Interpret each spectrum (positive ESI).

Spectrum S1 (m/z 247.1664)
intense: 124.087 [C6H10N3+] / 148.087 [C8H10N3+]
moderate: 107.060 [C6H7N2+] / 165.113 [C8H13N4+]
faint: 125.089 / 149.089 / 189.112 / 206.138
ID: Tentative composition C12H19N6+. Estimated probability 0.74. RT = 855 s

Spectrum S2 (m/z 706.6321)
intense: 309.278 [C20H37O2+]
moderate: 310.281 / 706.633 [C44H84NO5+ (precursor)]
faint: 227.198 / 307.261 [C20H35O2+] / 311.292 [C20H39O2+] / 312.294 / 323.293 / 324.298 / 489.337
ID: Ion C44H84NO5+, likely [M]+ of C44H84NO5; structure open. Estimated probability 0.76. RT = 730 s.
Structure candidates for C44H84NO5 [M]+, most likely first: CCCCCCCCC=CCCCCCCCC(=O)OCC[N+](C)(CCOC(=O)CCCCCCCC=CCCCCCCCC)CC(C)O, p=9%; CCCCCCCCC=CCCCCCCCC(=O)OCC[N+](C)(CCOC)CCOC(=O)CCCCCCCC=CCCCCCCCC (in silico), p=4%; CCCCCCCCC=CCCCCCCCC(=O)OCC[N+](C)(CCCO)CCOC(=O)CCCCCCCC=CCCCCCCCC (in silico), p=4%; other, p=83%

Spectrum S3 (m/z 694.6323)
intense: 309.278 [C20H37O2+] / 311.294 [C20H39O2+] / 694.633 [C43H84NO5+ (precursor)]
moderate: 310.281 / 312.297
faint: 283.262 [C18H35O2+] / 297.275 / 313.300 / 337.307 / 692.964
ID: Tentative composition C43H84NO5+. Estimated probability 0.59. RT = 741 s.
Structure candidates for C43H84NO5 [M]+, most likely first: CCCCCCCCC=CCCCCCCCC(=O)OCC[N+](C)(CCO)CCOC(=O)CCCCCCCCCCCCCCCCC, p=48%; other, p=52%

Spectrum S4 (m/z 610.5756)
intense: 551.503 [C35H67O4+] / 552.504 / 610.578 [C38H76NO4+ (precursor)]
moderate: 239.235 [C16H31O+] / 282.276 [C18H36NO+]
faint: 95.086 [C7H11+] / 109.100 [C8H13+] / 283.263 [C18H35O2+] / 310.311 [C20H40NO+] / 553.505
ID: Tentatively 2,3-di(hexadecanoyloxy)propyl-trimethylazanium, CCCCCCCCCCCCCCCC(=O)OCC(C[N+](C)(C)C)OC(=O)CCCCCCCCCCCCCCC or a related isomer (C38H76NO4, [M]+). Class: Fatty Acyls. Estimated probability 0.59. RT = 736 s.
Structure candidates for C38H76NO4 [M]+, most likely first: 2,3-di(hexadecanoyloxy)propyl-trimethylazanium, CCCCCCCCCCCCCCCC(=O)OCC(C[N+](C)(C)C)OC(=O)CCCCCCCCCCCCCCC, p=59%; other, p=41%

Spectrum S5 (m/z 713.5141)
intense: 713.518 [C38H74NaO10+ (precursor)]
faint: 283.262 [C18H35O2+] / 309.279 / 311.294 [C20H39O2+] / 312.297 / 710.597
ID: Ion C38H74NaO10+, likely [M+Na]+ of C38H74O10; structure open. Another ion of the same compound would help confirm this. Estimated probability 0.80. RT = 735 s

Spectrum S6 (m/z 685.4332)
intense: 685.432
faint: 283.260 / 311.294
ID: Tentative composition C42H63NaO4P+. Another ion of the same compound would help confirm this. RT = 822 s

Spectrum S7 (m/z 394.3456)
intense: 394.346 [C28H44N+ (precursor)]
moderate: 134.097 [C9H12N+]
faint: 106.064 [C7H8N+] / 135.100 / 322.253 [C23H32N+] / 323.258
ID: [M+H]+ of C28H43N, probably DODPA, CC(C)(C)CC(C)(C)c1ccc(Nc2ccc(C(C)(C)CC(C)(C)C)cc2)cc1. Estimated probability 0.71. RT = 728 s.
Structure candidates for C28H43N [M+H]+, most likely first: DODPA, CC(C)(C)CC(C)(C)c1ccc(Nc2ccc(C(C)(C)CC(C)(C)C)cc2)cc1, p=71%; CCCCCC(C)(C)c1ccc(Nc2ccc(C(C)(C)CCCCC)cc2)cc1, p=12%; CCC(C)(C)C(C)(C)c1ccc(Nc2ccc(C(C)(C)C(C)(C)CC)cc2)cc1, p=4%; other, p=13%

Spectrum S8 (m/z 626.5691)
intense: 283.262 [C18H35O2+] / 626.569 [C38H76NO5+ (precursor)]
moderate: 284.265 / 370.331 [C22H44NO3+] / 623.521
faint: 133.086 / 177.110 / 255.230 [C16H31O2+] / 311.293 [C20H39O2+] / 624.527
ID: Tentative composition C38H76NO5+. Estimated probability 0.59. RT = 741 s.
Structure candidates for C38H75NO5 [M+H]+, most likely first: CCCCCCCCCCCCCCCC(=O)OCCN(CCO)CCOC(=O)CCCCCCCCCCCCCCC, p=48%; other, p=52%

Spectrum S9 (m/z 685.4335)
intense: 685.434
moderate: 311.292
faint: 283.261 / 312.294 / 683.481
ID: Tentative composition C42H63NaO4P+. Another ion of the same compound would help confirm this. RT = 825 s

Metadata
Species named by the depositors: Homo sapiens
Acquired on: maXis
Health: no asthma
Material: child mattress dust
Data set: Mattress Dust
Repository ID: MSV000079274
